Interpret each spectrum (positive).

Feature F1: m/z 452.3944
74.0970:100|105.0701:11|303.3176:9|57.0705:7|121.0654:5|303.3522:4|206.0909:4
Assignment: Low-mass fragments fit 121.0654 C8H9O+, 105.0701 C8H9+, 74.0970 C4H12N+, 57.0705 C4H9+. No confident formula. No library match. tR 294 s.

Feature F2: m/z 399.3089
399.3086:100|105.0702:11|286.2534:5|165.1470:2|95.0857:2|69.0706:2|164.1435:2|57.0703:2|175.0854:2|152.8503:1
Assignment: Low-mass fragments fit 164.1435 C11H18N+, 105.0702 C8H9+, 95.0857 C7H11+, 57.0703 C4H9+. No confident formula. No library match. tR 329 s.

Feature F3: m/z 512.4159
89.0602:100 [C4H9O2+]|133.0861:43 [C6H13O3+]|57.0706:37 [C4H9+]|71.0862:35 [C5H11+]|85.1017:25 [C6H13+]|177.1124:10 [C8H17O4+]|99.1174:6 [C7H15+]|73.0654:5 [C4H9O+]|87.0445:5 [C4H7O2+]|69.0704:4 [C5H9+]|219.0577:4|117.0913:3|111.1169:3|83.0861:2
Assignment: Tentatively Dodecylheptaglycol, CCCCCCCCCCCCOCCOCCOCCOCCOCCOCCOCCO or a related isomer (C26H54O8, [M+NH4]+). Likely class: Organooxygen compounds. tR 311 s.
Candidates for C26H54O8 [M+NH4]+, with the chance of each: 0.54 Dodecylheptaglycol, CCCCCCCCCCCCOCCOCCOCCOCCOCCOCCOCCO; 0.46 not listed

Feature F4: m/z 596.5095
89.0601:100|74.0970:46|71.0862:43 [C5H11+]|133.0859:42|57.0705:41 [C4H9+]|85.1016:32 [C6H13+]|219.1454:9|177.1119:7|69.0705:7 [C5H9+]|83.0859:6 [C6H11+]|99.1168:6 [C7H15+]|97.1017:6 [C7H13+]|59.0497:5 [C3H7O+]|73.0654:5 [C4H9O+]
Assignment: Ion formula probably C32H70NO8+. Likely class: Organooxygen compounds. tR 364 s.

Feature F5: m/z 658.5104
89.0602:100 [C4H9O2+]|133.0860:47 [C6H13O3+]|71.0861:30 [C5H11+]|57.0706:27 [C4H9+]|85.1017:19 [C6H13+]|177.1126:9 [C8H17O4+]|87.0446:7 [C4H7O2+]|219.0890:6|59.0499:6 [C3H7O+]|73.0654:4 [C4H9O+]|117.0915:4|107.0702:3|74.0971:3|131.0702:3
Assignment: Tentatively C13-Alcohol-10-ethoxylate, CCCCCCCCCCCCCOCCOCCOCCOCCOCCOCCOCCOCCOCCOCCO or a related isomer (C33H68O11, [M+NH4]+). Likely class: Organooxygen compounds. tR 322 s.
Candidates for C33H68O11 [M+NH4]+, with the chance of each: 0.38 C13-Alcohol-10-ethoxylate, CCCCCCCCCCCCCOCCOCCOCCOCCOCCOCCOCCOCCOCCOCCO; 0.04 CC(C)CCCCCCCCCCOCCOCCOCCOCCOCCOCCOCCOCCOCCOCCO; 0.58 not listed

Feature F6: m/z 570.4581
89.0602:100 [C4H9O2+]|133.0861:37 [C6H13O3+]|71.0862:29 [C5H11+]|57.0706:26 [C4H9+]|85.1017:19 [C6H13+]|177.1121:9 [C8H17O4+]|73.0653:7 [C4H9O+]|87.0446:6 [C4H7O2+]|59.0499:4 [C3H7O+]|303.3257:3|74.0970:3|83.0859:3|69.0706:3|247.2219:3
Assignment: Tentatively CCCCCCCCCCCCCOCCOCCOCCOCCOCCOCCOCCOCCO or a related isomer (C29H60O9, [M+NH4]+). Likely class: Organooxygen compounds. tR 325 s.
Candidates for C29H60O9 [M+NH4]+, with the chance of each: 0.41 CCCCCCCCCCCCCOCCOCCOCCOCCOCCOCCOCCOCCO; 0.10 CC(C)CCCCCCCCCCOCCOCCOCCOCCOCCOCCOCCOCCO; 0.49 not listed

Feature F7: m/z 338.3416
69.0705:100 [C5H9+]|83.0861:96 [C6H11+]|97.1016:84 [C7H13+]|57.0705:69 [C4H9+]|338.3421:66 [C22H44NO+ (precursor)]|71.0861:50 [C5H11+]|95.0860:45 [C7H11+]|81.0704:43 [C6H9+]|109.1016:35 [C8H13+]|111.1169:34 [C8H15+]|135.1172:32 [C10H15+]|55.0549:30 [C4H7+]|121.1015:30 [C9H13+]|100.0761:29 [C5H10NO+]
Assignment: Likely formula C22H43NO ([M+H]+, ion C22H44NO+). Likely class: Fatty Acyls. tR 369 s.

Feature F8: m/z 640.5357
74.0970:100|89.0601:18|57.0706:18 [C4H9+]|71.0861:9 [C5H11+]|85.1016:6 [C6H13+]|59.0498:3|217.8066:3
Assignment: Ion formula C34H74NO9+; adduct and structure open. Likely class: Organooxygen compounds. This scan alone may not settle the call. tR 352 s.

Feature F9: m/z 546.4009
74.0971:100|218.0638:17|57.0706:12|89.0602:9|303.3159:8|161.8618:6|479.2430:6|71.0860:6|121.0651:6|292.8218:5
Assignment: Low-mass fragments fit 121.0651 C8H9O+, 89.0602 C4H9O2+, 74.0971 C4H12N+, 71.0860 C5H11+. Formula candidates: C29H56NO8+ 0.17. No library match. tR 325 s.

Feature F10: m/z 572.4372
89.0602:100 [C4H9O2+]|133.0860:39 [C6H13O3+]|85.1017:31 [C6H13+]|71.0861:29 [C5H11+]|57.0705:24 [C4H9+]|177.1120:9 [C8H17O4+]|73.0654:7 [C4H9O+]|87.0445:7 [C4H7O2+]|117.0911:4 [C6H13O2+]|99.1175:4|83.0860:4|141.1632:3|303.3494:2|107.0706:2
Assignment: Tentatively CCCCCCCCCCOCCOCCOCCOCCOCCOCCOCCOCCOCCO or a related isomer (C28H58O10, [M+NH4]+). Likely class: Organooxygen compounds. tR 297 s.
Candidates for C28H58O10 [M+NH4]+, with the chance of each: 0.54 CCCCCCCCCCOCCOCCOCCOCCOCCOCCOCCOCCOCCO; 0.04 CC(C)CCCCCCCOCCOCCOCCOCCOCCOCCOCCOCCOCCO; 0.42 not listed

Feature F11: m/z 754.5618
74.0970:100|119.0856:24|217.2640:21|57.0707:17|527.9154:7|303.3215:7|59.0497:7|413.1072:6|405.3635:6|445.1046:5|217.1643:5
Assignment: Low-mass fragments fit 119.0856 C9H11+, 74.0970 C4H12N+, 59.0497 C3H7O+. No confident formula. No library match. tR 383 s.

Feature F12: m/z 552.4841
74.0970:100|57.0706:14 [C4H9+]|303.3469:5|303.3094:5|95.0860:4|81.0706:4|97.1016:3|71.0859:3|83.0861:3|89.0603:3|169.8602:3|358.8672:2
Assignment: Ion formula probably C30H66NO7+. This spectrum alone may not be enough to confirm it. tR 332 s.

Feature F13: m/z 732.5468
89.0602:100 [C4H9O2+]|133.0860:35 [C6H13O3+]|57.0706:32 [C4H9+]|71.0861:27 [C5H11+]|85.1017:17 [C6H13+]|87.0446:14 [C4H7O2+]|59.0499:13 [C3H7O+]|73.0654:8 [C4H9O+]|74.0971:8|177.1125:7 [C8H17O4+]|117.0914:6 [C6H13O2+]|303.3434:5|113.1333:4|99.1178:3
Assignment: Tentatively CCCCCCCCCCCCOCCOCCOCCOCCOCCOCCOCCOCCOCCOCCOCCOCCO or a related isomer (C36H74O13, [M+NH4]+). tR 316 s.
Candidates for C36H74O13 [M+NH4]+, with the chance of each: 0.55 CCCCCCCCCCCCOCCOCCOCCOCCOCCOCCOCCOCCOCCOCCOCCOCCO; 0.45 not listed

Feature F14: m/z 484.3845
89.0602:100 [C4H9O2+]|133.0860:40 [C6H13O3+]|85.1016:22 [C6H13+]|71.0862:21 [C5H11+]|57.0705:20 [C4H9+]|177.1119:11 [C8H17O4+]|303.3411:7|327.1979:3|83.0863:3|105.0705:3|87.0445:3|141.1641:3|73.0654:3|440.8464:3
Assignment: Tentatively CCCCCCCCCCOCCOCCOCCOCCOCCOCCOCCO or a related isomer (C24H50O8, [M+NH4]+). Likely class: Organooxygen compounds. tR 299 s.
Candidates for C24H50O8 [M+NH4]+, with the chance of each: 0.66 CCCCCCCCCCOCCOCCOCCOCCOCCOCCOCCO; 0.34 not listed

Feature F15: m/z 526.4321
89.0602:100|133.0862:44|71.0862:21 [C5H11+]|57.0705:21 [C4H9+]|293.2596:18|180.1748:15 [C12H22N+]|217.0876:14|217.1146:13|85.1016:12 [C6H13+]|194.1906:11 [C13H24N+]|177.1128:8|303.3366:8|327.1990:5|164.1432:5 [C11H18N+]
Assignment: Tentatively CCCCCCCCCCCCCOCCOCCOCCOCCOCCOCCOCCO or a related isomer (C27H56O8, [M+NH4]+). Likely class: Organooxygen compounds. tR 325 s.
Candidates for C27H56O8 [M+NH4]+, with the chance of each: 0.66 CCCCCCCCCCCCCOCCOCCOCCOCCOCCOCCOCCO; 0.04 CC(C)CCCCCCCCCCOCCOCCOCCOCCOCCOCCOCCO; 0.30 not listed

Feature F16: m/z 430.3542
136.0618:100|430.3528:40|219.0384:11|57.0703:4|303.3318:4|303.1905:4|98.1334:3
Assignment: Low-mass fragments fit 136.0618 C5H6N5+. Possible markers: 136.0618 (protonated adenine). Formula candidates: C25H44N5O+ 0.38. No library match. tR 386 s.

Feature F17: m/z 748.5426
89.0602:100 [C4H9O2+]|133.0861:41 [C6H13O3+]|57.0706:21 [C4H9+]|85.1015:19 [C6H13+]|71.0862:18 [C5H11+]|87.0445:14 [C4H7O2+]|59.0498:12 [C3H7O+]|177.1124:11 [C8H17O4+]|73.0655:8 [C4H9O+]|117.0914:7 [C6H13O2+]|303.3421:6|74.0968:5|303.3101:5|443.2509:4
Assignment: Tentatively CCCCCCCCCCOCCOCCOCCOCCOCCOCCOCCOCCOCCOCCOCCOCCOCCO or a related isomer (C36H74O14, [M+NH4]+). Likely class: Organooxygen compounds. tR 298 s.
Candidates for C36H74O14 [M+NH4]+, with the chance of each: 0.59 CCCCCCCCCCOCCOCCOCCOCCOCCOCCOCCOCCOCCOCCOCCOCCOCCO; 0.41 not listed

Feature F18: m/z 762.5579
89.0602:100 [C4H9O2+]|133.0861:37 [C6H13O3+]|57.0706:34 [C4H9+]|85.1017:34 [C6H13+]|71.0863:32 [C5H11+]|87.0443:13 [C4H7O2+]|303.3359:11|177.1118:9 [C8H17O4+]|73.0652:9 [C4H9O+]|59.0497:6 [C3H7O+]|117.0909:6 [C6H13O2+]|74.0970:5|609.5176:4|544.2996:4
Assignment: Likely formula C37H76O14 ([M+NH4]+, ion C37H80NO14+). tR 306 s.
Candidates for C37H76O14 [M+NH4]+, with the chance of each: 0.48 CCCCCCCCCCCOCCOCCOCCOCCOCCOCCOCCOCCOCCOCCOCCOCCOCCO; 0.52 not listed

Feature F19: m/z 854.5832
89.0602:100 [C4H9O2+]|133.0860:45 [C6H13O3+]|87.0447:35 [C4H7O2+]|71.0862:31 [C5H11+]|121.0647:17 [C8H9O+]|85.1017:16 [C6H13+]|149.0961:15 [C10H13O+]|247.2049:15|147.0806:14 [C10H11O+]|291.2332:12 [C19H31O2+]|177.1119:12 [C8H17O4+]|135.0802:8 [C9H11O+]|74.0969:7|165.0908:7 [C10H13O2+]
Assignment: Tentatively CCCCCCCCCc1ccc(OCCOCCOCCOCCOCCOCCOCCOCCOCCOCCOCCOCCOCCOCCO)cc1 or a related isomer (C43H80O15, [M+NH4]+). tR 311 s.
Candidates for C43H80O15 [M+NH4]+, with the chance of each: 0.33 CCCCCCCCCc1ccc(OCCOCCOCCOCCOCCOCCOCCOCCOCCOCCOCCOCCOCCOCCO)cc1; 0.06 CCC(C)CCC(CC)c1ccc(OCCOCCOCCOCCOCCOCCOCCOCCOCCOCCOCCOCCOCCOCCO)cc1; 0.04 CCCCCCC(C)(C)c1ccc(OCCOCCOCCOCCOCCOCCOCCOCCOCCOCCOCCOCCOCCOCCO)cc1; 0.57 not listed

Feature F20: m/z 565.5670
310.3105:100 [C20H40NO+]|282.2793:97 [C18H36NO+]|281.2948:20|309.3262:18|327.3380:10 [C20H43N2O+]|299.3055:8 [C18H39N2O+]|303.3325:7|74.0971:4 [C4H12N+]|95.0862:4|57.0707:3|79.9649:3|74.9957:2
Assignment: [M+H]+ of C36H72N2O2; probably N-[2-(hexadecanoylamino)ethyl]octadecanamide, CCCCCCCCCCCCCCCCCC(=O)NCCNC(=O)CCCCCCCCCCCCCCC or a near isomer. Likely class: Fatty Acyls. tR 381 s.
Candidates for C36H72N2O2 [M+H]+, with the chance of each: 0.73 N-[2-(hexadecanoylamino)ethyl]octadecanamide, CCCCCCCCCCCCCCCCCC(=O)NCCNC(=O)CCCCCCCCCCCCCCC; 0.27 not listed

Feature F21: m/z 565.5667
310.3100:100|282.2792:94 [C18H36NO+]|309.3268:19 [C20H41N2+]|281.2938:17|327.3373:10 [C20H43N2O+]|303.3407:8|299.3039:7|74.0972:4 [C4H12N+]|303.3068:4|230.2802:4|110.0403:3|91.0456:3|101.8687:3
Assignment: Ion formula C36H73N2O2+; adduct and structure open. Likely class: Fatty Acyls. tR 386 s.

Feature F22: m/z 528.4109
89.0602:100 [C4H9O2+]|133.0860:43 [C6H13O3+]|71.0862:23 [C5H11+]|85.1017:20 [C6H13+]|57.0706:19 [C4H9+]|177.1121:11 [C8H17O4+]|216.8771:7|73.0653:4 [C4H9O+]|87.0446:4|107.0704:3|303.3302:3|337.2648:3|99.1174:2|216.8517:2
Assignment: [M+NH4]+ of C26H54O9; probably CCCCCCCCCCOCCOCCOCCOCCOCCOCCOCCOCCO or a near isomer. Likely class: Organooxygen compounds. tR 300 s.
Candidates for C26H54O9 [M+NH4]+, with the chance of each: 0.70 CCCCCCCCCCOCCOCCOCCOCCOCCOCCOCCOCCO; 0.30 not listed

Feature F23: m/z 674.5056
89.0603:100 [C4H9O2+]|133.0861:40 [C6H13O3+]|71.0861:39 [C5H11+]|85.1017:37 [C6H13+]|57.0706:34 [C4H9+]|59.0499:12 [C3H7O+]|217.8928:12|87.0445:12 [C4H7O2+]|177.1126:10 [C8H17O4+]|73.0655:9 [C4H9O+]|117.0914:7 [C6H13O2+]|217.8671:6|303.3238:6|99.1179:4
Assignment: Tentatively CCCCCCCCCCCOCCOCCOCCOCCOCCOCCOCCOCCOCCOCCOCCO or a related isomer (C33H68O12, [M+NH4]+). Likely class: Organooxygen compounds. tR 305 s.
Candidates for C33H68O12 [M+NH4]+, with the chance of each: 0.65 CCCCCCCCCCCOCCOCCOCCOCCOCCOCCOCCOCCOCCOCCOCCO; 0.35 not listed

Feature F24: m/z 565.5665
310.3102:100|282.2791:93 [C18H36NO+]|309.3268:17 [C20H41N2+]|281.2957:14 [C18H37N2+]|74.0969:12 [C4H12N+]|327.3363:9|299.3061:8 [C18H39N2O+]|303.3155:4|71.0863:3|75.1002:3|282.2430:3|55.0517:3|57.0704:3|412.4303:3
Assignment: Ion formula C36H73N2O2+; adduct and structure open. tR 370 s.

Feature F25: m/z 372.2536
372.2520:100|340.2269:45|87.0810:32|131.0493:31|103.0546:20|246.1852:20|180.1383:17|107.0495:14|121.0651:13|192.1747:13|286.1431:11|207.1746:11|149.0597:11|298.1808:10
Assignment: Low-mass fragments fit 121.0651 C8H9O+, 107.0495 C7H7O+, 103.0546 C8H7+, 87.0810 C5H11O+. No confident formula. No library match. tR 325 s.

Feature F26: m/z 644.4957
89.0602:100 [C4H9O2+]|57.0706:45 [C4H9+]|133.0861:44 [C6H13O3+]|71.0862:39 [C5H11+]|85.1017:29 [C6H13+]|177.1123:10 [C8H17O4+]|87.0446:9 [C4H7O2+]|74.0971:8|99.1172:7 [C7H15+]|73.0654:6 [C4H9O+]|97.1014:5 [C7H13+]|69.0706:5 [C5H9+]|117.0914:5 [C6H13O2+]|111.1170:3
Assignment: Tentatively CCCCCCCCCCCCOCCOCCOCCOCCOCCOCCOCCOCCOCCOCCO or a related isomer (C32H66O11, [M+NH4]+). tR 307 s.
Candidates for C32H66O11 [M+NH4]+, with the chance of each: 0.54 CCCCCCCCCCCCOCCOCCOCCOCCOCCOCCOCCOCCOCCOCCO; 0.46 not listed

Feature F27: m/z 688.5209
89.0602:100 [C4H9O2+]|57.0706:45 [C4H9+]|133.0861:44 [C6H13O3+]|71.0862:39 [C5H11+]|85.1018:29 [C6H13+]|87.0447:11 [C4H7O2+]|177.1122:10 [C8H17O4+]|73.0655:8 [C4H9O+]|117.0916:7 [C6H13O2+]|74.0971:7|69.0705:5 [C5H9+]|99.1174:5 [C7H15+]|97.1019:4 [C7H13+]|111.1174:4
Assignment: Tentatively CCCCCCCCCCCCOCCOCCOCCOCCOCCOCCOCCOCCOCCOCCOCCO or a related isomer (C34H70O12, [M+NH4]+). Likely class: Organooxygen compounds. tR 307 s.
Candidates for C34H70O12 [M+NH4]+, with the chance of each: 0.57 CCCCCCCCCCCCOCCOCCOCCOCCOCCOCCOCCOCCOCCOCCOCCO; 0.43 not listed

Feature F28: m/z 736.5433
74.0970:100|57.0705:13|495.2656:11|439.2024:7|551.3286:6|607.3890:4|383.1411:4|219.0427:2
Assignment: Low-mass fragments fit 74.0970 C4H12N+, 57.0705 C4H9+. No confident formula. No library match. tR 383 s.

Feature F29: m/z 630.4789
89.0602:100 [C4H9O2+]|57.0705:46 [C4H9+]|85.1017:46 [C6H13+]|71.0861:44 [C5H11+]|133.0859:39 [C6H13O3+]|177.1132:10 [C8H17O4+]|87.0450:9 [C4H7O2+]|73.0658:8 [C4H9O+]|97.1020:5 [C7H13+]|59.0500:5 [C3H7O+]|99.1172:5 [C7H15+]|303.3329:4|117.0917:4|69.0708:3
Assignment: Tentatively CCCCCCCCCCCOCCOCCOCCOCCOCCOCCOCCOCCOCCOCCO or a related isomer (C31H64O11, [M+NH4]+). Likely class: Organooxygen compounds. tR 306 s.
Candidates for C31H64O11 [M+NH4]+, with the chance of each: 0.60 CCCCCCCCCCCOCCOCCOCCOCCOCCOCCOCCOCCOCCOCCO; 0.40 not listed

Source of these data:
Source: Staphylococcus
Acquired on: Q Exactive HF
Preparation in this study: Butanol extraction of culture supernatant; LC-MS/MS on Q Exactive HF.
Sample: medium: BHI
Dataset: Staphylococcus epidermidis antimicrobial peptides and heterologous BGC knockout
